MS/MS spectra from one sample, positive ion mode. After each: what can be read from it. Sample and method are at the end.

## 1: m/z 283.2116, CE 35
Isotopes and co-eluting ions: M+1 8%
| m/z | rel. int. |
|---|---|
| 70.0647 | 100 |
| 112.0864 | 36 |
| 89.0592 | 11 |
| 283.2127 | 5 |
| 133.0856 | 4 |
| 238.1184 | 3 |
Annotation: Ranked ion formulas (unconfirmed): C14H27N4O2+ (score 0.21, explains 71%). Observed at 211 s.

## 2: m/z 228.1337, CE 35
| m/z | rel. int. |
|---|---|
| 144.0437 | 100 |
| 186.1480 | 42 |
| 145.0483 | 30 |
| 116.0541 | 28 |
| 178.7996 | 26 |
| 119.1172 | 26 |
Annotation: Tentative composition C10H18N3O3+. A better scan would help confirm this. Observed at 211 s.

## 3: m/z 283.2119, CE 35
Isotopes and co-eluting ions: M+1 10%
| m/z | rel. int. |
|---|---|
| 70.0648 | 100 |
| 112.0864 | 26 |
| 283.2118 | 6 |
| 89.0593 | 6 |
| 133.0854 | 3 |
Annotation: Ranked ion formulas (unconfirmed): C14H27N4O2+ (score 0.83, explains 78%). If C14H27N4O2+: fragment formulas: 112.0864 C5H10N3+, 70.0648 C4H8N+. Observed at 214 s.

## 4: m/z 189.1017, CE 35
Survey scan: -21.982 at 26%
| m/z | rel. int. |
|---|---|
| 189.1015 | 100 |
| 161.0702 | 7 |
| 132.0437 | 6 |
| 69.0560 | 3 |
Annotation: C11H13N2O+; most likely C11H12N2O as [M+H]+. No structure assigned. Observed at 213 s.
Candidates for C11H12N2O [M+H]+, with the chance of each: 1-(1-methyl-2-oxo-4-pyridinyl)cyclobutane-1-carbonitrile, Cn1ccc(C2(C#N)CCC2)cc1=O (0.10) | none of these (0.90)
Fragment ions: 132.0437 = C8H6NO+ (C3H7N lost) | 161.0702 = C9H9N2O+ (C2H4 lost) | 189.1015 = precursor

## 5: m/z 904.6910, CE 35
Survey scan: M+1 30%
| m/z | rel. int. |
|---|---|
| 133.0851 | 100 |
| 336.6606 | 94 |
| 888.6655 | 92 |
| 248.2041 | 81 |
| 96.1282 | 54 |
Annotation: Tentative composition C46H98NO15+. A better scan would help confirm this. Some main peaks are unassigned, so the spectrum may be mixed. Observed at 215 s.

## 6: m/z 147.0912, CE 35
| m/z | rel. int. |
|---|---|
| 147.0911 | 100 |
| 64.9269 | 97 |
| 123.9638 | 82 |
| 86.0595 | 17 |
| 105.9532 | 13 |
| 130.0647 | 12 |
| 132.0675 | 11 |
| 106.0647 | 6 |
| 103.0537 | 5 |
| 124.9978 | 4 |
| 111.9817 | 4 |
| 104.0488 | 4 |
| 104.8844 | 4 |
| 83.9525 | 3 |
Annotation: Reads as inorganic or metal-containing ion. The spectrum may be mixed. Observed at 212 s.

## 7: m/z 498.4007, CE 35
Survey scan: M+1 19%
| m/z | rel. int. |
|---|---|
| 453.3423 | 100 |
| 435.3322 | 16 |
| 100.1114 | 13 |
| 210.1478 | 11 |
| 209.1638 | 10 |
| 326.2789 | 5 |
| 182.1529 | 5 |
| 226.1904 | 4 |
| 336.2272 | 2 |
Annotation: Neutral losses: C2H7N to 453.3423. Observed at 213 s.

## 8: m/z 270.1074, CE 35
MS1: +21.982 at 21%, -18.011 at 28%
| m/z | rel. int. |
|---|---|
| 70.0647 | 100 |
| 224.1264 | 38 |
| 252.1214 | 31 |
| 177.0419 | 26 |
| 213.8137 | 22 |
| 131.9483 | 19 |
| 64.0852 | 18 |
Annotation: Composition C11H16N3O5+; not identified further. A better scan would help confirm this. Observed at 216 s.

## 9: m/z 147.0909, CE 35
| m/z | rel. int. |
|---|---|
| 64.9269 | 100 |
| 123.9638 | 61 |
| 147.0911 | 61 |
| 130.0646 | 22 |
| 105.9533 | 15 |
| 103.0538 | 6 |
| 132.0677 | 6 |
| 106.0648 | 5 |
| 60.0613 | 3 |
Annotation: Reads as inorganic or metal-containing ion. A better scan would help confirm this. The spectrum may be mixed. Observed at 215 s.

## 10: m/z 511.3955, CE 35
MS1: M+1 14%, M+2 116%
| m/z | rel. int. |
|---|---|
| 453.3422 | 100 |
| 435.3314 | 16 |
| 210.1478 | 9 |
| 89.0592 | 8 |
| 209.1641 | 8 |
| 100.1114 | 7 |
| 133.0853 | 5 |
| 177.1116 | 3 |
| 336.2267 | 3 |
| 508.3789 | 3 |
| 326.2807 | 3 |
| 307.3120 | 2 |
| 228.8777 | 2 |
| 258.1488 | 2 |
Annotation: No annotation. Observed at 213 s.

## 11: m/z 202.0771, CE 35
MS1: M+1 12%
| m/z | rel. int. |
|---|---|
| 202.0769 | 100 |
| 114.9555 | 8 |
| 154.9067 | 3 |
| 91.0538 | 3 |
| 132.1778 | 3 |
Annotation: Reads as inorganic or metal-containing ion. A better scan would help confirm this. Observed at 217 s.

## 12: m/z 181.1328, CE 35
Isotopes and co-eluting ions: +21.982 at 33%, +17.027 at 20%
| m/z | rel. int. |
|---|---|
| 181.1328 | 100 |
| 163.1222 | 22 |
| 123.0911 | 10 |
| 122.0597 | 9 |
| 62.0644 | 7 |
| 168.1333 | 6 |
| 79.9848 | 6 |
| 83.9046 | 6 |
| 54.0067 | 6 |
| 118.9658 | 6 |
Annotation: Tentative composition C10H17N2O+. Observed at 214 s.
Candidates for C10H16N2O [M+H]+, with the chance of each: 2-(5-Isopropyl-pyrazin-2-yl)-propan-2-ol, CC(C)c1cnc(C(C)(C)O)cn1 (0.20) | Cc1nc(CO)c2n1CCC(C)C2 (0.05) | none of these (0.75)
Fragment ions: 122.0597 = C7H8NO+ (C3H9N lost) | 123.0911 = C7H11N2+ (C3H6O lost) | 163.1222 = C10H15N2+ (H2O lost) | 181.1328 = precursor

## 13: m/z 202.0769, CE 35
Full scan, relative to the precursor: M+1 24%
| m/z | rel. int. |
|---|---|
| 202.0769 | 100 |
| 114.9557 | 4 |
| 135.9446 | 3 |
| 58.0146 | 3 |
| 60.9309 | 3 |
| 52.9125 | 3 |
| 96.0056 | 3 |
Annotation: Reads as inorganic or metal-containing ion. A better scan would help confirm this. Observed at 214 s.

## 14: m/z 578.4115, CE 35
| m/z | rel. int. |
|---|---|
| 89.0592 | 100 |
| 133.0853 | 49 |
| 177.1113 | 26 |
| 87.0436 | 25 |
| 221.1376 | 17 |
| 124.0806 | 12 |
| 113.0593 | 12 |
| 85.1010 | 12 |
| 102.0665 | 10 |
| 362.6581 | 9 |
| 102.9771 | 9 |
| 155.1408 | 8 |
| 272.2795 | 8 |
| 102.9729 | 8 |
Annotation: Unassigned. The spectrum may be mixed. Observed at 215 s.

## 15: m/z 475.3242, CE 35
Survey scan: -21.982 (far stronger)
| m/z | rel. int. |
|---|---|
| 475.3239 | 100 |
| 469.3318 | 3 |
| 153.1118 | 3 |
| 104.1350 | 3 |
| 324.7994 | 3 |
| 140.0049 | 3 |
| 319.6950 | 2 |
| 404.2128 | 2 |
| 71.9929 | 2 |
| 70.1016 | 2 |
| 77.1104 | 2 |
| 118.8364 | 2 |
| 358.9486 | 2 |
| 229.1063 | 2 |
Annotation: Composition C24H44N4NaO4+; not identified further. Another ion of the same compound would help confirm this. Observed at 215 s.

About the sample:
Species: Homo sapiens
Acquired on: Obitrap ID-X Tribrid
Sample metadata: clinical group: deceased body donor; material: tibial bone; method: HILIC, positive ESI, metabolomics; decomposition stage: Skeletonised; time: 219 days post-mortem
Project: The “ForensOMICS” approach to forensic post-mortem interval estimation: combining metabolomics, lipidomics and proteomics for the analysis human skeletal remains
